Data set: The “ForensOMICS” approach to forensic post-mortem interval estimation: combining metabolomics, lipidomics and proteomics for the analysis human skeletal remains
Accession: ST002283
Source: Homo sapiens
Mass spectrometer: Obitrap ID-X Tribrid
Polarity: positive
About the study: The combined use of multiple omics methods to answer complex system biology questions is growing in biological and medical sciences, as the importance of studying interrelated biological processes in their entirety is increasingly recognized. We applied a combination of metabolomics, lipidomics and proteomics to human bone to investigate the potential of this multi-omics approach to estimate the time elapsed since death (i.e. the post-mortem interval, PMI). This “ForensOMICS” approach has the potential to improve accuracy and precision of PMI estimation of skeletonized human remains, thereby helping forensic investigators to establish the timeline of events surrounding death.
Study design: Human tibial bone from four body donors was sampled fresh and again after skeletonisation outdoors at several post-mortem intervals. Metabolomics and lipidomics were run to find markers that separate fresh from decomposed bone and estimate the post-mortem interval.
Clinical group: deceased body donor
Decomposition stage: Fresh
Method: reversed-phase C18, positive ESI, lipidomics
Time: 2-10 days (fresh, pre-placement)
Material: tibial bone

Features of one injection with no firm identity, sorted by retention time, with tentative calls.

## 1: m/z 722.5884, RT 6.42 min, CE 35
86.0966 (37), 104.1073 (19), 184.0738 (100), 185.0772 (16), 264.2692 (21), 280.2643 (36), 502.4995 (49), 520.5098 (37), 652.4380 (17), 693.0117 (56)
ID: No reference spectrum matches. No formula scored well. Low-mass fragments fit 104.1073 C5H14NO+, 86.0966 C5H12N+. Possible markers: 104.1073 (choline). The spectrum may be mixed.

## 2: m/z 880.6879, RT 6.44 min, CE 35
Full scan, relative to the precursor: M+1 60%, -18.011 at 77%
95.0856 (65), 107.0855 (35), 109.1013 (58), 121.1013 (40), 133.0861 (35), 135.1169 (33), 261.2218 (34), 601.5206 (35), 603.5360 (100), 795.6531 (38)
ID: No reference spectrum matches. No formula scored well. Low-mass fragments fit 133.0861 C6H13O3+, 109.1013 C8H13+, 107.0855 C8H11+, 95.0856 C7H11+. Possible markers: 133.0861 (polyethylene glycol unit).

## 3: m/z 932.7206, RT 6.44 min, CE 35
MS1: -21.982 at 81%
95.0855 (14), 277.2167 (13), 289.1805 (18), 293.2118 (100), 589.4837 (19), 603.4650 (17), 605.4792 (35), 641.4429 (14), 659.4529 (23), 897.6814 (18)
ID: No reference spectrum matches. No formula scored well. Losses from the precursor: H2O + NH3 to 897.6814. Low-mass fragments fit 95.0855 C7H11+.

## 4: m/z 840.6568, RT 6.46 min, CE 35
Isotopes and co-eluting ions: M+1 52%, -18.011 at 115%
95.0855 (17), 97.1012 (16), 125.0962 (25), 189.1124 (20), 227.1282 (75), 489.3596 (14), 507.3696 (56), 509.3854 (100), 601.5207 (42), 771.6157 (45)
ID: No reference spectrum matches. No formula scored well. Low-mass fragments fit 125.0962 C8H13O+, 97.1012 C7H13+, 95.0855 C7H11+.

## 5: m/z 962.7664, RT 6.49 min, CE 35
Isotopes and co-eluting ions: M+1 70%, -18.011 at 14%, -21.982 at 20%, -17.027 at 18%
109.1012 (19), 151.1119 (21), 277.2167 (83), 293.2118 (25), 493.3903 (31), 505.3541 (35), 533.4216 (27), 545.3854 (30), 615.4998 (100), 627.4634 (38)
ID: Tentative composition C57H104NO10+.

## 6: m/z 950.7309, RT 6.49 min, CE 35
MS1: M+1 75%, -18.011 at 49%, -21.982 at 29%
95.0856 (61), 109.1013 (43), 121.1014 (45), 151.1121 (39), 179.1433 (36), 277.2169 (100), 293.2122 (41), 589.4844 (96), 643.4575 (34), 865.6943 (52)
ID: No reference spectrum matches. No formula scored well. Low-mass fragments fit 151.1121 C10H15O+, 109.1013 C8H13+, 95.0856 C7H11+.

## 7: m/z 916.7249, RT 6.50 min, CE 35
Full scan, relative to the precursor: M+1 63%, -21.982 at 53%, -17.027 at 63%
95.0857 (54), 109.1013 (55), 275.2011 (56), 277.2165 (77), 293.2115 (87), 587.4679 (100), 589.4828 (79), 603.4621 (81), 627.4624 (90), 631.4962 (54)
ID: Tentative composition C55H98NO9+. (p = 0.76)

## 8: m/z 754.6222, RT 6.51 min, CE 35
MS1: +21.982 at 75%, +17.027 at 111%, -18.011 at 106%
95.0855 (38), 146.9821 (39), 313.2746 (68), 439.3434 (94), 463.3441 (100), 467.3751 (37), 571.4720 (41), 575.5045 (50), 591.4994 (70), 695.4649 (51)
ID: Tentative composition C44H84NO8+. This scan alone may not settle the call. (p = 0.71)

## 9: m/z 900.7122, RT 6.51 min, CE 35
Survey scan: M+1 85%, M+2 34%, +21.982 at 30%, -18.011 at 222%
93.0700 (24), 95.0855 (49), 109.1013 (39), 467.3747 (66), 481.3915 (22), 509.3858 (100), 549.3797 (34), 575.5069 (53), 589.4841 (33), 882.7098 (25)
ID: Tentative composition C58H94NO6+. This scan alone may not settle the call. (p = 0.76)

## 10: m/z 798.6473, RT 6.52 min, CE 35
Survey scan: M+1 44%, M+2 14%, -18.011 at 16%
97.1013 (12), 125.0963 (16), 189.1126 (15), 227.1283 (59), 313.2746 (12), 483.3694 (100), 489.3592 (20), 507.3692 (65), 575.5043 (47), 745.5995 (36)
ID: Tentative composition C46H88NO9+. (p = 0.69)

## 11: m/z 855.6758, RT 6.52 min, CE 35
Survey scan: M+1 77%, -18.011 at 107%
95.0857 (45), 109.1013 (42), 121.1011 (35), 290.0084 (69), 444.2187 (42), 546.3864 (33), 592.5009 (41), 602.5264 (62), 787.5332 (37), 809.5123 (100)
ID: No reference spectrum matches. No formula scored well. Low-mass fragments fit 109.1013 C8H13+, 95.0857 C7H11+.

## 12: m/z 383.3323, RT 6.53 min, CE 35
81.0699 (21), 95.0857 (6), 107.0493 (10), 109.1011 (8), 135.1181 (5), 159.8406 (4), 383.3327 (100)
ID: Ion C27H43O+, likely [M+H]+ of C27H42O; structure open. (p = 0.82).
Candidates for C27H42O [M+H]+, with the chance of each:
- 3,5-cholestadien-7-one, CC(C)CCCC(C)C1CCC2C3C(=O)C=C4C=CCCC4(C)C3CCC12C 0.10
- CC(C)CCCC(C)C1CCC2C3=CC=C4CC(=O)CCC4(C)C3CCC21C 0.10
- CC(C)CCCC(C)C1CCC2C3=CC(=O)C45CC4CCC5(C)C3CCC21C 0.10
- CC(C)CCCC(C)C1CCC2C3C(C=O)=C4C=CCCC4(C)C3CCC12C 0.06
- CC(C)CCCC(C)C1CCC2C3=CC(=O)C4CC=CCC4(C)C3CCC21C 0.06
- none of these 0.58

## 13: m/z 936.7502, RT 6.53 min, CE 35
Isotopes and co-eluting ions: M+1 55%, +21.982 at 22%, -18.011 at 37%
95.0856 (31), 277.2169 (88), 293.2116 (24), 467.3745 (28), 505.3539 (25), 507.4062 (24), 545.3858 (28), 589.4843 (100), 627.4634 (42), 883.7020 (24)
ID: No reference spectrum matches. No formula scored well. Low-mass fragments fit 95.0856 C7H11+.

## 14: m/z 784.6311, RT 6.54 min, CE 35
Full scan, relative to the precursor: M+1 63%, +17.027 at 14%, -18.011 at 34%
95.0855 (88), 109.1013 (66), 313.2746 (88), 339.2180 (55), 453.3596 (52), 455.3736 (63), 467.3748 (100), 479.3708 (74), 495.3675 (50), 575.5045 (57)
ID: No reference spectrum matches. No formula scored well. Low-mass fragments fit 109.1013 C8H13+, 95.0855 C7H11+.

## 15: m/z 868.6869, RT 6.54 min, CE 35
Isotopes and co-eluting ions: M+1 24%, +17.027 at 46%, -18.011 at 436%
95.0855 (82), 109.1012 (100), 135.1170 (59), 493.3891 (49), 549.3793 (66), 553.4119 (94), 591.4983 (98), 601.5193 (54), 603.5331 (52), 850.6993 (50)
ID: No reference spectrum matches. No formula scored well. Low-mass fragments fit 109.1012 C8H13+, 95.0855 C7H11+.

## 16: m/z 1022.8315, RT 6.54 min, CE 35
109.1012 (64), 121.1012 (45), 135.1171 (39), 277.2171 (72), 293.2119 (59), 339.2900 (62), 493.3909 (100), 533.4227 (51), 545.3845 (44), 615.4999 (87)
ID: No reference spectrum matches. No formula scored well. Low-mass fragments fit 109.1012 C8H13+. The spectrum may be mixed.

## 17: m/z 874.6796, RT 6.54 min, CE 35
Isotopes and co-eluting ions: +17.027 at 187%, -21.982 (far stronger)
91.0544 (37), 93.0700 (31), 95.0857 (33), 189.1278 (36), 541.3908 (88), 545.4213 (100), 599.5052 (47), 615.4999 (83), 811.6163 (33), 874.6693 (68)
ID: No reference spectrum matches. No formula scored well. Low-mass fragments fit 95.0857 C7H11+, 93.0700 C7H9+, 91.0544 C7H7+. Possible markers: 91.0544 (benzyl or tropylium).

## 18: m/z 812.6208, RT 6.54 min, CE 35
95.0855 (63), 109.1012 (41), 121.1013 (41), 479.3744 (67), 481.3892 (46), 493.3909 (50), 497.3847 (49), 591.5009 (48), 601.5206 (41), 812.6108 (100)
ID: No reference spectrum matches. No formula scored well. Low-mass fragments fit 109.1012 C8H13+, 95.0855 C7H11+. The spectrum may be mixed.

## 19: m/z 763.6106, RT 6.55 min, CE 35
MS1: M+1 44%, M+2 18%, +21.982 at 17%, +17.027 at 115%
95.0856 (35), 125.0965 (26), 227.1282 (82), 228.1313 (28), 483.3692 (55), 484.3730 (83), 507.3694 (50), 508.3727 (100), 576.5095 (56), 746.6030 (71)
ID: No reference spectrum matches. No formula scored well. Low-mass fragments fit 125.0965 C8H13O+, 95.0856 C7H11+.

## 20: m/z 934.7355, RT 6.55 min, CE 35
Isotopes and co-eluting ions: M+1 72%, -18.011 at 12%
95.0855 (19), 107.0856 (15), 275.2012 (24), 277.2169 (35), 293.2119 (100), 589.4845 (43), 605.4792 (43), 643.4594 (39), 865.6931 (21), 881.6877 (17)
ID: Tentative composition C55H100NO10+.

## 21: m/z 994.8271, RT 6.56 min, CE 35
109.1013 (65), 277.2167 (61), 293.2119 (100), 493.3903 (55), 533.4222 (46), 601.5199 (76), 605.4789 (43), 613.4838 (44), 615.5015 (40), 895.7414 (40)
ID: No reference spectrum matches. No formula scored well. Low-mass fragments fit 109.1013 C8H13+. The spectrum may be mixed.

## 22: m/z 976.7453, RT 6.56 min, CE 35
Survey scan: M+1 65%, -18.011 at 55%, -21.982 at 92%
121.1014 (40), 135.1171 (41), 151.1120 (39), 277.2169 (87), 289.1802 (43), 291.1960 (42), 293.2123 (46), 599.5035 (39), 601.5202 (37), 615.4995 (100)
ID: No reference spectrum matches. No formula scored well. Low-mass fragments fit 151.1120 C10H15O+.

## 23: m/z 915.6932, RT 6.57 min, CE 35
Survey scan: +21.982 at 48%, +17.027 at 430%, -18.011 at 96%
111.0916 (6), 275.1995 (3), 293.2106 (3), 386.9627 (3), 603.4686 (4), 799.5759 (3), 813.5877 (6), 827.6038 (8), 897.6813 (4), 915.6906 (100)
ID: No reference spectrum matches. No formula scored well. Losses from the precursor: H2O to 897.6813. Low-mass fragments fit 111.0916 C6H11N2+.

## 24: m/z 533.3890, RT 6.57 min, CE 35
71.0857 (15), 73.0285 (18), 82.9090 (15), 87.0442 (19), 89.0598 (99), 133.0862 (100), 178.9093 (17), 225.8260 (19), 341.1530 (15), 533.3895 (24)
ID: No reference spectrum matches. Candidate ion formulas, none certain: C29H57O6S+, score 0.08. Low-mass fragments fit 133.0862 C6H13O3+, 89.0598 C4H9O2+, 87.0442 C4H7O2+, 73.0285 C3H5O2+, 71.0857 C5H11+. Possible markers: 133.0862 (polyethylene glycol unit), 89.0598 (polyethylene glycol unit).

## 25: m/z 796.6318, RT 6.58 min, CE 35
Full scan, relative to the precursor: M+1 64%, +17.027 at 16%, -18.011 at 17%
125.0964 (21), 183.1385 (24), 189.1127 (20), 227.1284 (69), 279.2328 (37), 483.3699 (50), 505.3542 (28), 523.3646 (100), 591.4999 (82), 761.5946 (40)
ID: Tentative composition C46H86NO9+.

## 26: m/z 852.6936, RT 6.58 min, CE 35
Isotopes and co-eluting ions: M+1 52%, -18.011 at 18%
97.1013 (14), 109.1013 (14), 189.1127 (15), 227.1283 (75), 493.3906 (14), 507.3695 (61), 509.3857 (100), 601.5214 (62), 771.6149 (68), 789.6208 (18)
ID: Tentative composition C50H94NO9+. (p = 0.65)

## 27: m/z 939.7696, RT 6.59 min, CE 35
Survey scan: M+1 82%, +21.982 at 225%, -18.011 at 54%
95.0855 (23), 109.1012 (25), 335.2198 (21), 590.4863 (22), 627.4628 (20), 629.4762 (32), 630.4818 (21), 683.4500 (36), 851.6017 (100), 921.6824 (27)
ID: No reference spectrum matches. No formula scored well. Low-mass fragments fit 109.1012 C8H13+, 95.0855 C7H11+.

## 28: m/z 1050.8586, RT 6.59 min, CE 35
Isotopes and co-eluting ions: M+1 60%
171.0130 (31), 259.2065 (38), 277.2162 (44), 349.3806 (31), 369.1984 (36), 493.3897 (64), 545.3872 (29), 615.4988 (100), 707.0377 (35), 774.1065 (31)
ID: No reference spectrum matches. No formula scored well.

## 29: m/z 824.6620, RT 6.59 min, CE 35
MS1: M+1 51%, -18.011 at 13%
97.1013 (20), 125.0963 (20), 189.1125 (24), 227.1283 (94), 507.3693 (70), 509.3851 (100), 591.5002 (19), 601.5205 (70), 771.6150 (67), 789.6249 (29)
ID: Tentative composition C48H90NO9+.

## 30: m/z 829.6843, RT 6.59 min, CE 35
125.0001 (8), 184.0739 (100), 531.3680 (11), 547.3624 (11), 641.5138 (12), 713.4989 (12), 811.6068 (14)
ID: Tentative composition C47H94N2O7P+. This scan alone may not settle the call. (p = 0.78)
